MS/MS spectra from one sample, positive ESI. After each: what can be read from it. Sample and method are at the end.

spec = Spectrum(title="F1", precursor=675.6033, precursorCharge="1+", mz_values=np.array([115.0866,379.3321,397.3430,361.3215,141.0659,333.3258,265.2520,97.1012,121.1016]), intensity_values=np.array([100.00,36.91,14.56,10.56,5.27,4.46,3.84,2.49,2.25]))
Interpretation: Formula candidates: C42H79N2O4+ (88% of fragment height). Assuming C42H79N2O4+: fragment formulas: 397.3430 C23H45N2O3+, 379.3321 C23H43N2O2+, 361.3215 C23H41N2O+, 333.3258 C22H41N2+, 141.0659 C6H9N2O2+, 115.0866 C5H11N2O+. Retention time: 11.5 min.

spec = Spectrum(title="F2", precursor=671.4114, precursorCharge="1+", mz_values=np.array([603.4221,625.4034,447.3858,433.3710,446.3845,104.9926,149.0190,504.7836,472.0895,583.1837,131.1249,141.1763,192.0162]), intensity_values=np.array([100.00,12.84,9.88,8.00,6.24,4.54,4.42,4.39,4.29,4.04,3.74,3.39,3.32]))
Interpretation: Formula candidates: C34H59N2O11+ (74% of fragment height). The first would be C34H58N2O11 as [M+H]+. Assuming C34H59N2O11+: assigned ions: 625.4034 C33H57N2O9+, 446.3845 C25H52NO5+, 149.0190 C3H5N2O5+. Retention time: 9.8 min.

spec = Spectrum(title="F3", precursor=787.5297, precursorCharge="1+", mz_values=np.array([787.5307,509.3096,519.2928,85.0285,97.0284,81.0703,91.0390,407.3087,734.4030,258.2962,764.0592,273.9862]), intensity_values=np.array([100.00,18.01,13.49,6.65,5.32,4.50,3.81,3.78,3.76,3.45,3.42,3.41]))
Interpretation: Fragments with one fitting formula: 97.0284 C5H5O2+, 91.0390 C3H7O3+, 85.0285 C4H5O2+, 81.0703 C6H9+. Retention time: 10.5 min.

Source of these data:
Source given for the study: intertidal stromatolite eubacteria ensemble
Instrument: Q Exactive
Preparation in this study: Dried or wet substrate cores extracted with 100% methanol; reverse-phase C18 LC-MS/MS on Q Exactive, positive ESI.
Sample metadata: material: stromatolite substrate core; time: day 2; setting: Inflow of pool; core depth: top; method: C18 reverse phase, positive ESI, Q Exactive; extract: methanol (100%)
Dataset: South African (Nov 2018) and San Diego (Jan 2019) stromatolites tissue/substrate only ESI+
